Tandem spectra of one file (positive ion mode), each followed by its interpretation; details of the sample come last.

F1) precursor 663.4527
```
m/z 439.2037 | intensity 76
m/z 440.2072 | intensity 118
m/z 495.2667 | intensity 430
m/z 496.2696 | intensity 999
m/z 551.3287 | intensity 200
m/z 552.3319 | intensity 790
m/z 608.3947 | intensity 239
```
[M+H]+ of C42H63O4P, probably Tris(2,4-di-tert-butylphenyl)phosphate, CC(C)(C)c1ccc(OP(=O)(Oc2ccc(C(C)(C)C)cc2C(C)(C)C)Oc2ccc(C(C)(C)C)cc2C(C)(C)C)c(C(C)(C)C)c1. Retention time: 1258 s.

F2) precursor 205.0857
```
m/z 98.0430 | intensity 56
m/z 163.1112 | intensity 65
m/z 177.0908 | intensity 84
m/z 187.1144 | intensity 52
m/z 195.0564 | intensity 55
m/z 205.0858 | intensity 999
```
Tentative composition C12H13O3+. Retention time: 1265 s.

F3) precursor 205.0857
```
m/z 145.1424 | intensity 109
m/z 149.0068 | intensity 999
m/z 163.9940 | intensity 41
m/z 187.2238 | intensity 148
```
Tentative composition C12H13O3+. Some main peaks are unassigned, so the spectrum may be mixed. Retention time: 1255 s.

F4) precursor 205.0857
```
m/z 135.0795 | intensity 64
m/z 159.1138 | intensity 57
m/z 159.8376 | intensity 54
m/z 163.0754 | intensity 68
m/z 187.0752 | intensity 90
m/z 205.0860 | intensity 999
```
C12H13O3+; most likely C12H12O3 as [M+H]+. No structure assigned. Retention time: 1255 s.
Possible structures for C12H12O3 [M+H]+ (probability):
1-(6-methoxy-2H-chromen-3-yl)ethanone, COc1ccc2c(c1)C=C(C(C)=O)CO2 0.14
1-(7-methoxy-2H-chromen-3-yl)ethanone, COc1ccc2c(c1)OCC(C(C)=O)=C2 0.04
none of these 0.82
Annotated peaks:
m/z 205.0860 C12H13O3+ (precursor)
m/z 187.0752 C12H11O2+ loss of H2O
m/z 163.0754 C10H11O2+ loss of C2H2O
m/z 135.0795 C9H11O+ loss of C3H2O2

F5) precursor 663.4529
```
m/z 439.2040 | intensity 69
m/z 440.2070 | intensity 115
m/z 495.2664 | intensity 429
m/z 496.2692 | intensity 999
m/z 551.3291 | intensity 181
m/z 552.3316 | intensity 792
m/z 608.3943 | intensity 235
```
[M+H]+ of C42H63O4P, probably Tris(2,4-di-tert-butylphenyl)phosphate, CC(C)(C)c1ccc(OP(=O)(Oc2ccc(C(C)(C)C)cc2C(C)(C)C)Oc2ccc(C(C)(C)C)cc2C(C)(C)C)c(C(C)(C)C)c1. Retention time: 1267 s.

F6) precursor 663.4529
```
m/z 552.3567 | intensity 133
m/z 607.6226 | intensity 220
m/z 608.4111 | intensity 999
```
Ion formula C42H64O4P+; adduct and structure open. This scan alone may not settle the call. Retention time: 1267 s.

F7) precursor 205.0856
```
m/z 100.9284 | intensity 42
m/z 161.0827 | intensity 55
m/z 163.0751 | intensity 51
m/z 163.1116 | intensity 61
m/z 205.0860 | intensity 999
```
Tentative composition C12H13O3+. This scan alone may not settle the call. Retention time: 1273 s.

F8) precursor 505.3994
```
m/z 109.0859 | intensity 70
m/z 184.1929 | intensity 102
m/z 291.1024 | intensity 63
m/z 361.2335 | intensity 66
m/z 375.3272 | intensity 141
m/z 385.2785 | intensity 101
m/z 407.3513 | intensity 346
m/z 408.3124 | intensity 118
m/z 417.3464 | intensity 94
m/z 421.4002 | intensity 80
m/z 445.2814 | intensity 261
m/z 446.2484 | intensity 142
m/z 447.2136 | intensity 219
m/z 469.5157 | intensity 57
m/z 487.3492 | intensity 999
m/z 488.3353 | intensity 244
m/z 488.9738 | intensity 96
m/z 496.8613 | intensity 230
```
Tentative composition C30H53N2O4+. This scan alone may not settle the call. Retention time: 1270 s.

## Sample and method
MS platform: LTQ Velos ETD
Study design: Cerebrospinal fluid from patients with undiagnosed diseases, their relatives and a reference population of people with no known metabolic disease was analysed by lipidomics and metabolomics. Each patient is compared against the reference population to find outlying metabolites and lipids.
Method: LC-MS/MS lipidomics, positive mode
Run type: pooled QC
Title: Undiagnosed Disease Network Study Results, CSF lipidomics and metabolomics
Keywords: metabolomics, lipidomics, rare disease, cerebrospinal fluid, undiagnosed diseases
